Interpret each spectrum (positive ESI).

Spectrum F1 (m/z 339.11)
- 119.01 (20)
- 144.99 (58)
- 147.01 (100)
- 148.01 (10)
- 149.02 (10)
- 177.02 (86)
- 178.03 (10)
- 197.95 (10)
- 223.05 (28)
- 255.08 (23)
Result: Tentative composition C16H19O8+. The call may need more than this one scan. Retention 4.5 min.

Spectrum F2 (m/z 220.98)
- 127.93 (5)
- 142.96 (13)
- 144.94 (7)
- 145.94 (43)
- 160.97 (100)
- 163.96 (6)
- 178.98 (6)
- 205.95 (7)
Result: Reads as inorganic or metal-containing ion. This scan alone may not settle the call. Confidence 0.77. Retention 4.5 min.

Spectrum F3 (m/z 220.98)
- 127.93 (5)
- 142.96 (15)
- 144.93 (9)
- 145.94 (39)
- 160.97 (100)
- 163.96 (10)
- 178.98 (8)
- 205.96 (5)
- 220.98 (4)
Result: Reads as inorganic or metal-containing ion. This scan alone may not settle the call. Confidence 0.78. Retention 4.6 min.

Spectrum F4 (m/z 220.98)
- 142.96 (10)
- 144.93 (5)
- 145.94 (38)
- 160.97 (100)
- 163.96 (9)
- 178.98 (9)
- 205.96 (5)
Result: Reads as inorganic or metal-containing ion. This scan alone may not settle the call. Confidence 0.77. Retention 4.6 min.

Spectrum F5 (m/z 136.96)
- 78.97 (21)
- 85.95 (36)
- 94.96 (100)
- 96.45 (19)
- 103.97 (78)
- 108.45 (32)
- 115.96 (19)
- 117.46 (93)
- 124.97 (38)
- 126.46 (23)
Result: Reads as inorganic or metal-containing ion. This scan alone may not settle the call. Confidence 0.76. Retention 4.8 min.

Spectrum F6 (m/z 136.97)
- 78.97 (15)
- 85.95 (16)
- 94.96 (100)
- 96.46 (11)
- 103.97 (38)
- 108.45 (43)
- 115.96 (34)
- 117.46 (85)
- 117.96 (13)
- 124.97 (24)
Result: Reads as inorganic or metal-containing ion. This scan alone may not settle the call. Confidence 0.76. Retention 4.8 min.

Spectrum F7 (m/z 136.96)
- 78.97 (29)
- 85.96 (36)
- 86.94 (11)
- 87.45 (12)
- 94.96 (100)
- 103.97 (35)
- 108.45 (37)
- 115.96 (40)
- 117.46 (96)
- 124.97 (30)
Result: Reads as inorganic or metal-containing ion. This scan alone may not settle the call. Confidence 0.74. Retention 4.9 min.

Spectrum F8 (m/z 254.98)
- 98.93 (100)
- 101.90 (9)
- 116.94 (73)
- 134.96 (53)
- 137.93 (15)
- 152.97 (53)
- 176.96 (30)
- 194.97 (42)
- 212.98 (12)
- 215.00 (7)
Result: Reads as inorganic or metal-containing ion. This scan alone may not settle the call. Confidence 0.74. Retention 4.9 min.

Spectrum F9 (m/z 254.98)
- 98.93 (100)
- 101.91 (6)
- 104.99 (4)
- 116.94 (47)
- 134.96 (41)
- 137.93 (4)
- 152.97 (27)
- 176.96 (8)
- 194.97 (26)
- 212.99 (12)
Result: Reads as inorganic or metal-containing ion. This scan alone may not settle the call. Confidence 0.76. Retention 5.0 min.

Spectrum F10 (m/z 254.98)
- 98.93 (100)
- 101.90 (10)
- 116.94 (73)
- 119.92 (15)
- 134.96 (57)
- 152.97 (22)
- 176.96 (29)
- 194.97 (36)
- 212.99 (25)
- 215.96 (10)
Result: Reads as inorganic or metal-containing ion. This scan alone may not settle the call. Confidence 0.78. Retention 5.0 min.

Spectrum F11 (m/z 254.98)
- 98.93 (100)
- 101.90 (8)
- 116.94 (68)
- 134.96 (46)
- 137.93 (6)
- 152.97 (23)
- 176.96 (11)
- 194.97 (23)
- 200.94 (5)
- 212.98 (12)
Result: Reads as inorganic or metal-containing ion. This scan alone may not settle the call. Confidence 0.77. Retention 5.0 min.

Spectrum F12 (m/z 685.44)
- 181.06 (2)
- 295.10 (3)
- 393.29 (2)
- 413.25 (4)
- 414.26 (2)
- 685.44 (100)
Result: Tentative composition C42H63NaO4P+. Another ion of the same compound would help confirm this. Retention 6.8 min.

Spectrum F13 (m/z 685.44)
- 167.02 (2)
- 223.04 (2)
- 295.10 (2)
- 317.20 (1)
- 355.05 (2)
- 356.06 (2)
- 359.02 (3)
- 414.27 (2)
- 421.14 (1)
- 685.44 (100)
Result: The ion is C42H63NaO4P+. Another ion of the same compound would help confirm this. Retention 6.8 min.

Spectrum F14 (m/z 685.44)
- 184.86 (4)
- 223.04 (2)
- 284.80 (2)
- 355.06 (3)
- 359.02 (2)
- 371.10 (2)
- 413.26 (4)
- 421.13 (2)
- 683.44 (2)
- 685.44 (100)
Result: The ion is C42H63NaO4P+. Another ion of the same compound would help confirm this. Retention 6.8 min.

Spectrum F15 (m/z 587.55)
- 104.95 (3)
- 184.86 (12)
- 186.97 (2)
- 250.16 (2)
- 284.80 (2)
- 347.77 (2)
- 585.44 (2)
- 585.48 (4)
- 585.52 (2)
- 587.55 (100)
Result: Reads as inorganic or metal-containing ion. This scan alone may not settle the call. Confidence 0.75. Retention 7.0 min.

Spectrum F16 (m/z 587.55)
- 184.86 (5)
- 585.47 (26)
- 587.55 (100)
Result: Reads as inorganic or metal-containing ion. This scan alone may not settle the call. Confidence 0.78. Retention 7.1 min.

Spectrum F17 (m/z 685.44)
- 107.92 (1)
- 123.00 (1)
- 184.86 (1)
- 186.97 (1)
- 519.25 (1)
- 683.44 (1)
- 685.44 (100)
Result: Tentative composition C42H63NaO4P+. Another ion of the same compound would help confirm this. Retention 7.3 min.

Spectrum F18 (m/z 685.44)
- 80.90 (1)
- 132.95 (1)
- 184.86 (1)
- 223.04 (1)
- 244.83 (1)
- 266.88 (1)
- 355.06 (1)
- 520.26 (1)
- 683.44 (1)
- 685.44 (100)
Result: Tentative composition C42H63NaO4P+. Another ion of the same compound would help confirm this. Retention 7.4 min.

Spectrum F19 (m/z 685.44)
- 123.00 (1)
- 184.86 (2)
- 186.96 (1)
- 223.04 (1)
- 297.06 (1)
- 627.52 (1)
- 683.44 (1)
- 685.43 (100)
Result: Tentative composition C42H63NaO4P+. Another ion of the same compound would help confirm this. Retention 7.4 min.

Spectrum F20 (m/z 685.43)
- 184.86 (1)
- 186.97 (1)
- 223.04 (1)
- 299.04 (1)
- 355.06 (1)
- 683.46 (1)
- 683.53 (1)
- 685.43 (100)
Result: Tentative composition C42H63NaO4P+. Another ion of the same compound would help confirm this. Retention 7.4 min.

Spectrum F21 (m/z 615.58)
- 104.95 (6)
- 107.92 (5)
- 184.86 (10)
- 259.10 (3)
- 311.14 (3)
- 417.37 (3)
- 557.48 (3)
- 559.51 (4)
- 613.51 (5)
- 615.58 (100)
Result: Reads as inorganic or metal-containing ion. This scan alone may not settle the call. Confidence 0.78. Retention 7.5 min.

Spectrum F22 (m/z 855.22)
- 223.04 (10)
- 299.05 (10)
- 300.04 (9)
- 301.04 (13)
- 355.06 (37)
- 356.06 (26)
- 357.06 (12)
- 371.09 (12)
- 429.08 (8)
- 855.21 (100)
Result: Tentative composition C42H40NaO18+. This scan alone may not settle the call. Confidence 0.70. Retention 7.5 min.

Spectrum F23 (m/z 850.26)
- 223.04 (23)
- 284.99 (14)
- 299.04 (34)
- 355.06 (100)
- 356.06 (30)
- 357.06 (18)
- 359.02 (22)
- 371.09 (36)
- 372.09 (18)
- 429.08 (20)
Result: Tentative composition C42H44NO18+. Another ion of the same compound would help confirm this. Confidence 0.80. Retention 7.5 min.

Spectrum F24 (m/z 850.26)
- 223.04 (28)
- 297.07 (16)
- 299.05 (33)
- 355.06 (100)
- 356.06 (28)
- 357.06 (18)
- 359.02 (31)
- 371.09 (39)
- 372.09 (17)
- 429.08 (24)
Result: Tentative composition C42H44NO18+. Another ion of the same compound would help confirm this. Confidence 0.69. Retention 7.5 min.

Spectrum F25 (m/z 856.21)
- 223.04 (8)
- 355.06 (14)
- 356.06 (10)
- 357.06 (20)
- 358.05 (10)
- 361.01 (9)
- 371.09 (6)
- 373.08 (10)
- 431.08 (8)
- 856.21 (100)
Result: Tentative composition C42H40NaO18+. What was isolated is the M+1 isotope of that ion. Confidence 0.77. Retention 7.5 min.

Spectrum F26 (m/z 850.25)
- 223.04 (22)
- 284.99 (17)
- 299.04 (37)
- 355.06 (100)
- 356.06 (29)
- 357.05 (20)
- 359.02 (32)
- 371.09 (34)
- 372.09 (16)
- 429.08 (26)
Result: Tentative composition C42H44NO18+. Another ion of the same compound would help confirm this. Confidence 0.77. Retention 7.6 min.

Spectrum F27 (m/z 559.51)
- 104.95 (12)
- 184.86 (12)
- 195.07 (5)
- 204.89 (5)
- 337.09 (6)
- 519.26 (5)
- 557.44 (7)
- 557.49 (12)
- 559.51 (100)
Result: Reads as inorganic or metal-containing ion. This scan alone may not settle the call. Confidence 0.76. Retention 7.6 min.

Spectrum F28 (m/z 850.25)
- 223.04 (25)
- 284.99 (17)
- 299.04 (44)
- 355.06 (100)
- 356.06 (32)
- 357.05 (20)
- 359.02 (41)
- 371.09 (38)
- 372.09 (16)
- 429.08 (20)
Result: Tentative composition C42H44NO18+. Another ion of the same compound would help confirm this. Confidence 0.80. Retention 7.6 min.

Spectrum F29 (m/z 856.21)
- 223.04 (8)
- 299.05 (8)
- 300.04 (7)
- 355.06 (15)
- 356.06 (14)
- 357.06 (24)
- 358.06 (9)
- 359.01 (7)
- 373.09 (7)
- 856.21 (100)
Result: Tentative composition C42H40NaO18+. What was isolated is the M+1 isotope of that ion. Confidence 0.83. Retention 7.6 min.

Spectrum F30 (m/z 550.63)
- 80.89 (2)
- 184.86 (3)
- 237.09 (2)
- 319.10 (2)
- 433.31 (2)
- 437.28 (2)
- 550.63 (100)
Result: Reads as inorganic or metal-containing ion. This scan alone may not settle the call. Confidence 0.67. Retention 7.9 min.

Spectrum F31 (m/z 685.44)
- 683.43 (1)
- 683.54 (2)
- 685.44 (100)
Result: The ion is C42H63NaO4P+. Another ion of the same compound would help confirm this. Retention 8.0 min.

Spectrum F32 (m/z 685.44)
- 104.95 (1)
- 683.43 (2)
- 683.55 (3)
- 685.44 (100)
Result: The ion is C42H63NaO4P+. Another ion of the same compound would help confirm this. Retention 8.0 min.

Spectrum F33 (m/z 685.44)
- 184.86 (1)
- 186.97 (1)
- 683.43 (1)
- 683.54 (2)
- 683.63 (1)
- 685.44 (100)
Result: The ion is C42H63NaO4P+. Another ion of the same compound would help confirm this. Retention 8.1 min.

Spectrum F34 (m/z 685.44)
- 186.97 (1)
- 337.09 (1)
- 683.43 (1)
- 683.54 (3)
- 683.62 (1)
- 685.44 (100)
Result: The ion is C42H63NaO4P+. Another ion of the same compound would help confirm this. Retention 8.1 min.

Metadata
MS platform: impact HD
Material: chemical mixture standard (5 uM)
Run type: standard
Dataset: Human Gut Bacteria Pilot Biotransformation
